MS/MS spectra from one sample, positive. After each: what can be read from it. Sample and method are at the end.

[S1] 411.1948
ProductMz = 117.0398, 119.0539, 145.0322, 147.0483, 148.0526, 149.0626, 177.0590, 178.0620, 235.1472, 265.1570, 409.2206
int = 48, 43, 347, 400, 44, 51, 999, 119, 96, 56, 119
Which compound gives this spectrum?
[M+H]+ of C23H26N2O5; best candidate, uncertain: COc1cc(C=CC(=O)NCCCCNC(=O)C=Cc2ccc(O)cc2)ccc1O. This scan alone may not settle the call. RT = 4.4 min.
Structure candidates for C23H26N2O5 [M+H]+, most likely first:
- COc1cc(C=CC(=O)NCCCCNC(=O)C=Cc2ccc(O)cc2)ccc1O: 61%
- something else: 39%
Assigned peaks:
- 235.1472 C13H19N2O2+
- 265.1570 C14H21N2O3+

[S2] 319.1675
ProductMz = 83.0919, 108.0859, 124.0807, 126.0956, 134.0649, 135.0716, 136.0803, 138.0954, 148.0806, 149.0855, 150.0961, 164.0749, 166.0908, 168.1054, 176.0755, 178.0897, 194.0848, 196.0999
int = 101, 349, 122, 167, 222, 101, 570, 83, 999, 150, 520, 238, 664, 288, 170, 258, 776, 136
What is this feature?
Ion formula probably C17H23N2O4+. This scan alone may not settle the call. Some main peaks are unassigned, so the spectrum may be mixed. RT = 4.3 min

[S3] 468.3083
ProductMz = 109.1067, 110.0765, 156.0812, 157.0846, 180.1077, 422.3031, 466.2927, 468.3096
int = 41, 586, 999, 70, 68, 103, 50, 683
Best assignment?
Likely formula C24H41N3O6 ([M+H]+, ion C24H42N3O6+). This scan alone may not settle the call. RT = 4.4 min.
Assigned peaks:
- 156.0812 C11H10N+
- 422.3031 C23H40N3O4+
- 468.3096 C24H42N3O6+ precursor

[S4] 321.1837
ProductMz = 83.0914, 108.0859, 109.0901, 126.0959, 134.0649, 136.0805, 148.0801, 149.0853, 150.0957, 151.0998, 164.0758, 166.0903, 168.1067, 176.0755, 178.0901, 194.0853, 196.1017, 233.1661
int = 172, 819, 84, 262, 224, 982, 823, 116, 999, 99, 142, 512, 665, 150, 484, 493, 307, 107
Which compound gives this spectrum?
Ion formula probably C17H25N2O4+. The call may need more than this one scan. Some main peaks are unassigned, so the spectrum may be mixed. RT = 4.3 min

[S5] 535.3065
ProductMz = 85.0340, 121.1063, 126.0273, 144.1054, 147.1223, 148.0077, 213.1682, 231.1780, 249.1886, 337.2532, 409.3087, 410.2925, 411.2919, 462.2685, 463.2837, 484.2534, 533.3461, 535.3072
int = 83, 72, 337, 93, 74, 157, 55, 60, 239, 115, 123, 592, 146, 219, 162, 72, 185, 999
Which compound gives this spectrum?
Ion formula probably C25H47N2O8S+. RT = 4.7 min.
Structure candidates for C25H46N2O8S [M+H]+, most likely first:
- C[N+](C)(C)CC(CC(=O)[O-])OC(=O)CCCCCCCC=CCCCCCC(=O)NCCS(=O)(=O)O (in silico): 22%
- something else: 78%
Assigned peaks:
- 147.1223 C8H19S+
- 148.0077 C4H6NO3S+
- 213.1682 C13H25S+
- 231.1780 C13H27OS+
- 535.3072 C25H47N2O8S+ precursor

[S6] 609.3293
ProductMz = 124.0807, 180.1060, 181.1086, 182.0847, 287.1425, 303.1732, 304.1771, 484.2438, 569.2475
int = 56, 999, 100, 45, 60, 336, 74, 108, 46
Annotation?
Likely formula C33H44N4O7 ([M+H]+, ion C33H45N4O7+). RT = 4.9 min

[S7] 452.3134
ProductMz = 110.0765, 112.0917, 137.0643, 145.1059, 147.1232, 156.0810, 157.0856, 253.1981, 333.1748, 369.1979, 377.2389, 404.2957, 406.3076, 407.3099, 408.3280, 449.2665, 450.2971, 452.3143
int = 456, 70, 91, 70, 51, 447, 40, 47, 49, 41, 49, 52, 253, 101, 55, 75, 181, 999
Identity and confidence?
Ion formula probably C24H42N3O5+. This scan alone may not settle the call. RT = 4.6 min

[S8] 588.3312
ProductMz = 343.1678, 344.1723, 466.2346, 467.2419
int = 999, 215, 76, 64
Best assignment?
Ranked ion formulas (unconfirmed): C29H51NO9P+ (score 0.17, explains 87%). RT = 4.6 min

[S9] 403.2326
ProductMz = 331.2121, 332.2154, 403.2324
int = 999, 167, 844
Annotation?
Likely formula C18H36O8 ([M+Na]+, ion C18H36NaO8+). RT = 4.5 min.
Structure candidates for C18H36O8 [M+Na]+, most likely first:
- CC(O)COC(C)COC(C)COC(C)COC(C)COCCC(=O)O: 30%
- CCC(C)COCCOCCOCCOCCOCCOCCC(=O)O: 12%
- CC(O)COC(C)COC(C)COC(C)COC(C)COC(C)C(=O)O (in silico): 3%
- something else: 55%

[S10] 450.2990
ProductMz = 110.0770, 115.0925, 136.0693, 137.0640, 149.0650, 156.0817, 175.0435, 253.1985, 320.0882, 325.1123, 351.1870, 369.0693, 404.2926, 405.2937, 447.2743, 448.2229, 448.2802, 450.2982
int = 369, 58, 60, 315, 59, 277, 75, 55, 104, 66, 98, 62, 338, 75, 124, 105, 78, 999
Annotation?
Ion formula probably C24H40N3O5+. This scan alone may not settle the call. RT = 4.6 min

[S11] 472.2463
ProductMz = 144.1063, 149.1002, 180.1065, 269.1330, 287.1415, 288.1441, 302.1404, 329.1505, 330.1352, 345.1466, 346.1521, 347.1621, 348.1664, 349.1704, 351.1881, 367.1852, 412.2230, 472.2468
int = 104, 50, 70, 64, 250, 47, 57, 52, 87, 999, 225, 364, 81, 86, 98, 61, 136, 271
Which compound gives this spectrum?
Likely formula C25H33N3O6 ([M+H]+, ion C25H34N3O6+). Class: Tetrapyrroles and derivatives. This scan alone may not settle the call. RT = 4.7 min.
Assigned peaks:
- 287.1415 C16H19N2O3+
- 302.1404 C17H20NO4+
- 329.1505 C18H21N2O4+
- 330.1352 C18H20NO5+
- 345.1466 C18H21N2O5+
- 347.1621 C18H23N2O5+
- 367.1852 C18H27N2O6+
- 412.2230 C23H30N3O4+
- 472.2468 C25H34N3O6+ precursor

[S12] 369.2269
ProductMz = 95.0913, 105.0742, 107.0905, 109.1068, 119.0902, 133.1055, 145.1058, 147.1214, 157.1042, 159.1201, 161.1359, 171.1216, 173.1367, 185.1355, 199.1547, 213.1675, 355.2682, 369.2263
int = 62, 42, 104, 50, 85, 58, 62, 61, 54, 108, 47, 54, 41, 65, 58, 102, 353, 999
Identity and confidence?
Ion formula probably C18H34NaO6+. This ion alone may not settle the call. RT = 4.9 min

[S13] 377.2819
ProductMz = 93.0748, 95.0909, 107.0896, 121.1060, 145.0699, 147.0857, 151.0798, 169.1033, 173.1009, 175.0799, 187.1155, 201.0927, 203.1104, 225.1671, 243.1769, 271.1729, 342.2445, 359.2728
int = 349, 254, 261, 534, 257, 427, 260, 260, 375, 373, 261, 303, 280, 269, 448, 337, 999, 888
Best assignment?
Ion formula probably C22H37N2O3+. This scan alone may not settle the call. Some main peaks are unassigned, so the spectrum may be mixed. RT = 4.9 min

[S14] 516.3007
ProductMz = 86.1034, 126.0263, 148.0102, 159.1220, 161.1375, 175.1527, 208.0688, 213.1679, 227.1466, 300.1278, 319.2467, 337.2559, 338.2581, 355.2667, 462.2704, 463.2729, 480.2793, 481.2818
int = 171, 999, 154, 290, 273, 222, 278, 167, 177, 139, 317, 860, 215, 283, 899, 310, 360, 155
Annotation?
Ion formula C26H46NO7S+; adduct and structure open. RT = 4.4 min.
Assigned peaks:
- 159.1220 C9H19S+
- 161.1375 C9H21S+
- 213.1679 C13H25S+
- 300.1278 C14H22NO4S+
- 462.2704 C26H40NO4S+
- 480.2793 C26H42NO5S+

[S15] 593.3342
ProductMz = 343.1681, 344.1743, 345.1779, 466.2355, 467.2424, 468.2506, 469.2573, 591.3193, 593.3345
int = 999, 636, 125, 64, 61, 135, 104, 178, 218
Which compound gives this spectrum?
Likely formula C33H44N4O6 ([M+H]+, ion C33H45N4O6+). RT = 4.5 min.
Structure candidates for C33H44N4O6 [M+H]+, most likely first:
- CCC1=C(C)C(=O)NC1CC1=NC(=Cc2[nH]c(CC3NC(=O)C(CC)C3C)c(C)c2CCC(=O)O)C(CCC(=O)O)=C1C (in silico): 12%
- CCC=C(C)C(Cc1[nH]c(C=C2N=C(CC3NC(=O)C(C)=C3CC)C(C)=C2CCC(=O)O)c(CCC(=O)O)c1C)NC=O: 4%
- something else: 84%
Assigned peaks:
- 466.2355 C26H32N3O5+
- 467.2424 C28H35O6+
- 468.2506 C26H34N3O5+
- 469.2573 C28H37O6+
- 593.3345 C33H45N4O6+ precursor

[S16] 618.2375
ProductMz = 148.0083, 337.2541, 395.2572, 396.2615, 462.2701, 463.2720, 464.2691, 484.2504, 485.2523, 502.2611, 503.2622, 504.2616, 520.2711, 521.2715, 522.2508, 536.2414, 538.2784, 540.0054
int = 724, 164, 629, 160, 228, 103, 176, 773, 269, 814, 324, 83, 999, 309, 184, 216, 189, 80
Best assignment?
Tentatively 3-Sulfocholyltaurine, CC(CCC(=O)NCCS(=O)(=O)O)C1CCC2C3C(O)CC4CC(OS(=O)(=O)O)CCC4(C)C3CC(O)C12C or a related isomer (C26H45NO10S2, [M+Na]+). RT = 4.3 min.
Structure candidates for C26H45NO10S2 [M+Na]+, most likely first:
- 3-Sulfocholyltaurine, CC(CCC(=O)NCCS(=O)(=O)O)C1CCC2C3C(O)CC4CC(OS(=O)(=O)O)CCC4(C)C3CC(O)C12C: 13%
- CC(CCC(=O)NCCS(=O)(=O)O)C1CCC2C3C(OS(=O)(=O)O)CC4CC(O)CCC4(C)C3CC(O)C12C: 9%
- CC(CCC(=O)NCCS(=O)(=O)O)C1CCC2C3C(OS(=O)(=O)O)C(O)C4CC(O)CCC4(C)C3CCC12C: 7%
- something else: 71%
Assigned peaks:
- 148.0083 C4H6NO3S+
- 520.2711 C26H43NNaO6S+
- 522.2508 C25H41NNaO7S+
- 536.2414 C24H42NO8S2+

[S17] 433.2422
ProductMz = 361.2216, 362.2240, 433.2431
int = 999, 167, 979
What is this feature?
Likely formula C19H38O9 ([M+Na]+, ion C19H38NaO9+). RT = 4.4 min.
Structure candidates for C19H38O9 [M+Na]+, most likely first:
- CCCCOCCOCCOCCOCCOCCOCCOCCC(=O)O: 23%
- something else: 77%

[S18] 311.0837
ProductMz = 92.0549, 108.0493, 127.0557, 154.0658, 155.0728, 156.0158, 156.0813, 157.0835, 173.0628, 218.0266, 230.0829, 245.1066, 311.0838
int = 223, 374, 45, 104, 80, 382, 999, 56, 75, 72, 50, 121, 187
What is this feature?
Likely Sulfadimethoxine, COc1cc(NS(=O)(=O)c2ccc(N)cc2)nc(OC)n1 (C12H14N4O4S, [M+H]+). RT = 4.3 min.
Structure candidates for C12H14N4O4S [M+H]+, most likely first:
- Sulfadimethoxine, COc1cc(NS(=O)(=O)c2ccc(N)cc2)nc(OC)n1: 79%
- sulphamoprine, COc1cc(OC)nc(NS(=O)(=O)c2ccc(N)cc2)n1: 9%
- Sulfadoxine, COc1ncnc(NS(=O)(=O)c2ccc(N)cc2)c1OC: 5%
- something else: 7%
Assigned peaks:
- 92.0549 C3H10NS+
- 108.0493 C3H10NOS+
- 127.0557 C10H7+
- 156.0813 C11H10N+
- 245.1066 C12H13N4O2+
- 311.0838 C12H15N4O4S+ precursor

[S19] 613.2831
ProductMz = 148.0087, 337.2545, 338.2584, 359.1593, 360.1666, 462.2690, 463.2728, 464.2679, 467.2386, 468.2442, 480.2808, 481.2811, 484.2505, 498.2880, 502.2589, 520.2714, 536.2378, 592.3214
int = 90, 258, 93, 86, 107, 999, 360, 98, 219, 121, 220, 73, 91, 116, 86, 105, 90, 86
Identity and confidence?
Ion formula probably C26H49N2O10S2+. RT = 4.3 min.
Structure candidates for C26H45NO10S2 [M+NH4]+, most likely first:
- 3-Sulfocholyltaurine, CC(CCC(=O)NCCS(=O)(=O)O)C1CCC2C3C(O)CC4CC(OS(=O)(=O)O)CCC4(C)C3CC(O)C12C: 42%
- CC(CCC(=O)NCCS(=O)(=O)O)C1CCC2C3C(OS(=O)(=O)O)CC4CC(O)CCC4(C)C3CC(O)C12C: 6%
- something else: 52%
Assigned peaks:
- 148.0087 C4H6NO3S+
- 359.1593 C14H31O6S2+
- 462.2690 C22H40NO9+
- 536.2378 C24H42NO8S2+

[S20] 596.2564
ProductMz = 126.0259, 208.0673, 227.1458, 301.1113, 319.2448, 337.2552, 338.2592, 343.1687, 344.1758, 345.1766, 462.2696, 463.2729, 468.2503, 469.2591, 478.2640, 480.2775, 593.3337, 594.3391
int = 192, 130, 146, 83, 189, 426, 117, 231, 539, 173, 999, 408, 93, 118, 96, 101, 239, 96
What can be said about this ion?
Tentatively 3-Sulfocholyltaurine, CC(CCC(=O)NCCS(=O)(=O)O)C1CCC2C3C(O)CC4CC(OS(=O)(=O)O)CCC4(C)C3CC(O)C12C or a related isomer (C26H45NO10S2, [M+H]+). Class: Steroids and steroid derivatives. RT = 4.7 min.
Structure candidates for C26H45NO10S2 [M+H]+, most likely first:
- 3-Sulfocholyltaurine, CC(CCC(=O)NCCS(=O)(=O)O)C1CCC2C3C(O)CC4CC(OS(=O)(=O)O)CCC4(C)C3CC(O)C12C: 42%
- CC(CCC(=O)NCCS(=O)(=O)O)C1CCC2C3C(OS(=O)(=O)O)CC4CC(O)CCC4(C)C3CC(O)C12C: 6%
- something else: 52%
Assigned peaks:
- 468.2503 C21H42NO6S2+

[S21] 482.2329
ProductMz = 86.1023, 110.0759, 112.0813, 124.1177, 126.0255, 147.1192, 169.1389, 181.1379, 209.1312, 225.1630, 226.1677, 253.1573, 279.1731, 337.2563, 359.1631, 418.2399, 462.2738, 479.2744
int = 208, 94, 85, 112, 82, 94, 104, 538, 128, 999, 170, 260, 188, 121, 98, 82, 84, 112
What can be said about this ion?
Ion formula probably C26H32N3O6+. This ion alone may not settle the call. RT = 4.4 min.
Assigned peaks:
- 147.1192 C11H15+
- 209.1312 C11H17N2O2+
- 225.1630 C12H21N2O2+
- 253.1573 C13H21N2O3+
- 279.1731 C15H23N2O3+

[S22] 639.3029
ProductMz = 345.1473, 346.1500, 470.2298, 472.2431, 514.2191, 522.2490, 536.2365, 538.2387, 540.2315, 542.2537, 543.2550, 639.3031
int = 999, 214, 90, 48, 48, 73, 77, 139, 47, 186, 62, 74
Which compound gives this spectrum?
Ion formula probably C33H43N4O9+. This scan alone may not settle the call. RT = 4.4 min.
Assigned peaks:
- 345.1473 C18H21N2O5+
- 470.2298 C25H32N3O6+
- 514.2191 C26H32N3O8+
- 538.2387 C32H32N3O5+
- 542.2537 C28H36N3O8+
- 639.3031 C33H43N4O9+ precursor

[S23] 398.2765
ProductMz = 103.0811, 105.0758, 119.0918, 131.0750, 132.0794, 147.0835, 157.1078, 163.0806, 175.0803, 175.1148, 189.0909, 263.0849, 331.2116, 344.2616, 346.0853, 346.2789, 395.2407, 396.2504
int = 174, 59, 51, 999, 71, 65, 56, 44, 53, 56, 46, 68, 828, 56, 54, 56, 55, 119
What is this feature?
Ion formula probably C18H40NO8+. This ion alone may not settle the call. RT = 4.5 min.
Assigned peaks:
- 189.0909 C12H13O2+
- 331.2116 C17H31O6+

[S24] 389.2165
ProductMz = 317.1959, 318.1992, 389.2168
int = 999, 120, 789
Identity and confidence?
[M+Na]+ of C17H34O8; best candidate, uncertain: CCCCOCCOCCOCCOCCOCCOCCC(=O)O. This scan alone may not settle the call. RT = 4.3 min.
Structure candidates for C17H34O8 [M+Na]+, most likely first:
- CCCCOCCOCCOCCOCCOCCOCCC(=O)O: 63%
- something else: 37%

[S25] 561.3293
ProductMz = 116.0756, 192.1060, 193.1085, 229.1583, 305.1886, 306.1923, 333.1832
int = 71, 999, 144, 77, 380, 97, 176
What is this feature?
Ion formula probably C29H45N4O7+. RT = 4.7 min

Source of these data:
Species: Mus musculus
MS platform: impact
Study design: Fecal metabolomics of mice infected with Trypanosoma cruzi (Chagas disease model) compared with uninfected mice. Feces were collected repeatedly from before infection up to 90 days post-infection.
Run details: material: feces; health: healthy; latitude and longitude as deposited: 32.84 N, 117.26 W; infection phase: post; treatment: uninfected control; method: LC-MS C18 positive ESI, maXis Impact; time: day 28 post-infection; extract: 50% methanol
Tags: Chagas, fecal, Trypanosoma cruzi
MassIVE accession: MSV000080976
